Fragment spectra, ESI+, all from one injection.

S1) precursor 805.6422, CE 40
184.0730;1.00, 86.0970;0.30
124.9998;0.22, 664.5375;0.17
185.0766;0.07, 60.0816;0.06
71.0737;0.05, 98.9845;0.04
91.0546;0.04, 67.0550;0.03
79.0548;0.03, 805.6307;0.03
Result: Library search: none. Formula: undetermined. Small ions: 86.0970 C5H12N+, 60.0816 C3H10N+. The spectrum may be mixed. Elutes at 485 s.

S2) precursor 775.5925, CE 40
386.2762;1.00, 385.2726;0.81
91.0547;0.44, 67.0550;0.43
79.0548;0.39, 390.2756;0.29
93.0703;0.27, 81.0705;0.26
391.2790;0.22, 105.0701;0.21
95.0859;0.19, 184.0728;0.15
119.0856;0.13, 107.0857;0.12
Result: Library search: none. Formula: undetermined. Small ions: 119.0856 C9H11+, 107.0857 C8H11+, 105.0701 C8H9+, 95.0859 C7H11+, 93.0703 C7H9+, 91.0547 C7H7+, 81.0705 C6H9+, 79.0548 C6H7+, 67.0550 C5H7+. Commonly read as 91.0547 (benzyl or tropylium), though other structures fit. The spectrum may be mixed. Elutes at 487 s.

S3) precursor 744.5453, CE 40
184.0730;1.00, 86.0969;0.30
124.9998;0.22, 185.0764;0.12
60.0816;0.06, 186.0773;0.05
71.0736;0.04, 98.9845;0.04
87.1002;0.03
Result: Probably PE 36:3, C41H76NO8P, as [M+H]+. What was isolated is the M+2 isotope of that ion. The spectrum may be mixed. Elutes at 494 s.

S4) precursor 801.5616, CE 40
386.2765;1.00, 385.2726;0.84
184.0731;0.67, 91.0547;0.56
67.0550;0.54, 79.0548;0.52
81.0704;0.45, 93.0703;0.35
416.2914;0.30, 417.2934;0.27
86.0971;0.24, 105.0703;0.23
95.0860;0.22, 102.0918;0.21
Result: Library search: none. Formula: undetermined. Small ions: 105.0703 C8H9+, 95.0860 C7H11+, 93.0703 C7H9+, 91.0547 C7H7+, 86.0971 C5H12N+, 81.0704 C6H9+, 79.0548 C6H7+, 67.0550 C5H7+. Commonly read as 91.0547 (benzyl or tropylium), though other structures fit. Elutes at 496 s.

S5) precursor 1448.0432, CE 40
361.2729;1.00, 364.2602;0.59 C18H39NO4P+
583.5077;0.22, 724.5294;0.13
105.0700;0.11 C8H9+, 119.0859;0.10 C9H11+
266.2833;0.09, 107.0858;0.07 C8H11+
121.1014;0.06 C9H13+, 133.1013;0.06 C10H13+
131.0856;0.05 C10H11+, 135.1166;0.05 C10H15+
484.2802;0.05, 117.0698;0.05 C9H9+
Result: Probably PE O-36:5, C41H74NO7P, as [2M+H]+. Another ion of the same compound would help confirm this. Elutes at 500 s.

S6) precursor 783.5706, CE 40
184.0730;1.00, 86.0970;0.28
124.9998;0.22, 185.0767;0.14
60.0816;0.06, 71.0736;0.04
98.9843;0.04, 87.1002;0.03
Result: Ion formula C42H82NNaO8P+; adduct and structure open. Likely class: Glycerophospholipids. What was isolated is the M+1 isotope of that ion. Elutes at 500 s.

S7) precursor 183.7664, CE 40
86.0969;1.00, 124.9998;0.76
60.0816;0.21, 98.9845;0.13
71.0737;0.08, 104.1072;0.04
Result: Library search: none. Formula: undetermined. The spectrum may be mixed. Elutes at 516 s.

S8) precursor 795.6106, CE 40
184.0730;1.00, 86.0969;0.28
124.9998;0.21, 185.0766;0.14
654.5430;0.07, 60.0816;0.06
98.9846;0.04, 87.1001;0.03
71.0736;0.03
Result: Probably PC O-38:5, C46H84NO7P, as [M+H]+. What was isolated is the M+1 isotope of that ion. Elutes at 519 s.

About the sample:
Organism: Mus musculus
Acquired on: Thermo Q Exactive Plus Orbitrap
Run details: genotype: Fgf21 floxed control (wild type); method: positive ion mode, reversed phase C18; material: heart; time: 2 weeks post-surgery; treatment: transverse aortic constriction; sample source: Heart
Project: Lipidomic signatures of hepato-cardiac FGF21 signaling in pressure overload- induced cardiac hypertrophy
